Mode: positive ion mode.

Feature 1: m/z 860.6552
strong (>30%): 184.0733 [C5H15NO4P+] 387.2897 [C25H39O3+]
medium (5-30%): 474.3711 [C26H53NO4P+] 185.0769 376.3933 [C26H50N+] 95.0857 [C7H11+]
weak (<5%): 121.1012 [C9H13+] 93.0702 186.0778 119.0855 133.1013 107.0857 91.0545 105.0700 719.5986 135.1169 109.1013 131.0859 147.1169
Annotation: Tentative composition C51H91NO7P+. Estimated probability 0.75. It comes off at 3760 s.

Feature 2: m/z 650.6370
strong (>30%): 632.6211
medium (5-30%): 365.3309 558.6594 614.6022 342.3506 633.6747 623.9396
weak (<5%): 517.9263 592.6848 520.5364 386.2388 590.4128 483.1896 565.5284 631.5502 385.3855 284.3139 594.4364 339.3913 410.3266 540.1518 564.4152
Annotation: Tentative composition C42H82NO3+. What was isolated is the M+2 isotope of that ion. It comes off at 3762 s.

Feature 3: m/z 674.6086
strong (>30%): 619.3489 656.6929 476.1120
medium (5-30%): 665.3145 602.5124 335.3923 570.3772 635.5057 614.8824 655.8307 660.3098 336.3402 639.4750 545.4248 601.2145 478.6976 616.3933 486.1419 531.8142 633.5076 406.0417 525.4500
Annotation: Ion formula C43H80NO4+; adduct and structure open. This ion alone may not settle the call. It comes off at 3770 s.

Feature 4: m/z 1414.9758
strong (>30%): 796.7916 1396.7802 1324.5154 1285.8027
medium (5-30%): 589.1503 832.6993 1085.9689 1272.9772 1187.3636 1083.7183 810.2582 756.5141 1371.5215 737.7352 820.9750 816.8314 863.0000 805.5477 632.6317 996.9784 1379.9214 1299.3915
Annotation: Tentative composition C77H142NO17P2+. Some main peaks are unassigned, so the spectrum may be mixed. It comes off at 3772 s.

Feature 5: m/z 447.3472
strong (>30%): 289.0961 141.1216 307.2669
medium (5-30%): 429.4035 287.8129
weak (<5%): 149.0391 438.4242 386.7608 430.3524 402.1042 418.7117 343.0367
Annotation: Tentative composition C28H47O4+. This scan alone may not settle the call. Some main peaks are unassigned, so the spectrum may be mixed. It comes off at 3775 s.

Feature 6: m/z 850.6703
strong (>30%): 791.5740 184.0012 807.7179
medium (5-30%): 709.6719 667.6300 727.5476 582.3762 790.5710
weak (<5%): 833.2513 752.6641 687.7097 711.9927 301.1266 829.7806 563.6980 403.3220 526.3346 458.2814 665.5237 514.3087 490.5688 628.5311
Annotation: Tentative composition C50H93NO7P+. It comes off at 3778 s.

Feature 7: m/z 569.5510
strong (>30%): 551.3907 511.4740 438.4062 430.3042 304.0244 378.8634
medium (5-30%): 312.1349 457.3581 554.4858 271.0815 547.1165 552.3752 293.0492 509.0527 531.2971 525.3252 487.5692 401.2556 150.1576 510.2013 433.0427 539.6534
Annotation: Tentative composition C36H73O4+. It comes off at 3793 s.

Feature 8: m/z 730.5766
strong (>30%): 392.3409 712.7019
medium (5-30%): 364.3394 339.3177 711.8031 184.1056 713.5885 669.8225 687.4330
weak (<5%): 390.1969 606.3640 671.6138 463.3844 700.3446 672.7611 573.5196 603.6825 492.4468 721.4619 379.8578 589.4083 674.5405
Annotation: Ion formula C41H81NO7P+; adduct and structure open. Class: Glycerophospholipids. This scan alone may not settle the call. Estimated probability 0.97. It comes off at 3795 s.

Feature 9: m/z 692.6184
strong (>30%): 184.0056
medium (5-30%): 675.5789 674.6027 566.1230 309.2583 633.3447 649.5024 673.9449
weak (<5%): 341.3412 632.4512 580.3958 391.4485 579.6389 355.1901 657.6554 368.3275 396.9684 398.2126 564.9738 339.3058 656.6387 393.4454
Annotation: Tentative composition C43H82NO5+. It comes off at 3814 s.

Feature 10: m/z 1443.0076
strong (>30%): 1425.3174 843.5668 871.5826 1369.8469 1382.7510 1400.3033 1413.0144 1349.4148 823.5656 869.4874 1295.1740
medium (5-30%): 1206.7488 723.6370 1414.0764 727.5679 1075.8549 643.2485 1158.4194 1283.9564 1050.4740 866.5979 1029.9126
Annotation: Tentative composition C79H146NO17P2+. Some main peaks are unassigned, so the spectrum may be mixed. It comes off at 3824 s.

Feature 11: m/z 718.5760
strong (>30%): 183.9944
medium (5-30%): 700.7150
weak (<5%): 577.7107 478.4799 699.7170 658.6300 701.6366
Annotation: Tentative composition C40H81NO7P+. It comes off at 3825 s.

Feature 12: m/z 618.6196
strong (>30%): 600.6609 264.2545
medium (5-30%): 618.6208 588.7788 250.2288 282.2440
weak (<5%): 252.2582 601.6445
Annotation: Ion formula C41H80NO2+; adduct and structure open. This scan alone may not settle the call. Some main peaks are unassigned, so the spectrum may be mixed. It comes off at 3826 s.

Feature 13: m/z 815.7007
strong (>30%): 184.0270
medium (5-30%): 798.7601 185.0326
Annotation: Ion formula C47H96N2O6P+; adduct and structure open. It comes off at 3839 s.

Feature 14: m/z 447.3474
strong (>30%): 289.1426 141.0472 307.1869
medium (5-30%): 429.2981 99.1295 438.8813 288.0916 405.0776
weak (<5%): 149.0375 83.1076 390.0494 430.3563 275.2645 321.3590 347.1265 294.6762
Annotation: Tentative composition C28H47O4+. This spectrum alone may not be enough to confirm it. Some main peaks are unassigned, so the spectrum may be mixed. It comes off at 3839 s.

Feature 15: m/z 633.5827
strong (>30%): 633.5794 [C41H77O4+ (precursor)] 95.0857 [C7H11+] 109.1013 [C8H13+] 97.1013 [C7H13+] 123.1169 [C9H15+]
medium (5-30%): 111.1169 [C8H15+] 135.1169 [C10H15+] 121.1013 [C9H13+] 137.1326 [C10H17+] 293.2837 [C20H37O+] 149.1326 [C11H17+] 93.0700 [C7H9+] 321.3148 [C22H41O+] 107.0855 [C8H11+] 275.2726 [C20H35+] 151.1482 [C11H19+]
weak (<5%): 163.1480 [C12H19+] 125.1325 [C9H17+] 264.2679 265.2558 267.2686 [C18H35O+] 239.2363 [C16H31O+]
Annotation: Tentative composition C41H77O4+. Estimated probability 0.81. It comes off at 3858 s.

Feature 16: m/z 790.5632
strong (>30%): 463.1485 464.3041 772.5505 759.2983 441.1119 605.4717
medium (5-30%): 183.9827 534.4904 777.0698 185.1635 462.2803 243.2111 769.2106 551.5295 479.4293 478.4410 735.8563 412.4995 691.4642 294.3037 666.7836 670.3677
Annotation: Tentative composition C42H81NO10P+. This scan alone may not settle the call. It comes off at 3861 s.

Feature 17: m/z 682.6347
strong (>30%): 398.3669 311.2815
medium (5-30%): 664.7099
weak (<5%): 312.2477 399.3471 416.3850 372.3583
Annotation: Tentative composition C42H84NO5+. It comes off at 3866 s.

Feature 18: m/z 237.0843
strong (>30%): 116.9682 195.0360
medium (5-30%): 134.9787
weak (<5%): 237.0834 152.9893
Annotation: Probably not a sample metabolite as such: calcium adduct ion, CaC8H21O3S+. Estimated probability 0.93. It comes off at 3877 s.

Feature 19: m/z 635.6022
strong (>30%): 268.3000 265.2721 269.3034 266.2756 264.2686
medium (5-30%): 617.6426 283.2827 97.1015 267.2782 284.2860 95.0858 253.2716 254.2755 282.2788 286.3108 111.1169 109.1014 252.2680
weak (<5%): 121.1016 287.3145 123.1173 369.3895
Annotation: Fragments with one fitting formula: 111.1169 C8H15+, 109.1014 C8H13+, 97.1015 C7H13+, 95.0858 C7H11+. No confident formula. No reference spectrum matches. It comes off at 3879 s.

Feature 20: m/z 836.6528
strong (>30%): 476.4405 777.6631
medium (5-30%): 818.7820 656.6530 [C41H86NO4+] 361.2678 653.8723 474.4984 645.6945
weak (<5%): 713.5825 [C42H82O6P+] 654.5914 793.8038 292.1926 672.8129 567.6621 563.5868 824.7124 448.3585 439.4390 580.5535 542.5349 626.4723 738.6361
Annotation: Tentative composition C49H91NO7P+. Estimated probability 0.58. It comes off at 3890 s.

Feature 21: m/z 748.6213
strong (>30%): 184.0363 [C4H11NO5P+]
medium (5-30%): 185.0356 [C8H10O3P+] 565.6381 743.3689 458.1053 673.7817
weak (<5%): 607.7836 731.7542 340.1284 738.7313 627.8527 463.3466
Annotation: Tentative composition C42H87NO7P+. Estimated probability 0.50. It comes off at 3904 s.

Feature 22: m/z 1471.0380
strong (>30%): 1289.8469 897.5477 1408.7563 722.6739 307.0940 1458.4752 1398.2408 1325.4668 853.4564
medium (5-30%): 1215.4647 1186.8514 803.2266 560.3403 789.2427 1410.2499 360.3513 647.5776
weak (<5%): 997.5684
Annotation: Tentative composition C81H150NO17P2+. Some main peaks are unassigned, so the spectrum may be mixed. It comes off at 3910 s.

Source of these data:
Species: Homo sapiens
Instrument: LTQ Orbitrap Velos
Preparation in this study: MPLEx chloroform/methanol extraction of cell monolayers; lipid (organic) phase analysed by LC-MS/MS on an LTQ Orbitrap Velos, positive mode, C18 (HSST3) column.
Strain: Calu-3
Material: cultured lung cells, lipid extract
Time: 12 h
Method: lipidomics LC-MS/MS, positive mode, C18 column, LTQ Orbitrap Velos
Treatment: mock infection
Extract: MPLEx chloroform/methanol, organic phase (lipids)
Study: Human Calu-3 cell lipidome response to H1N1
Tags: omics, lipidomics, H7N9
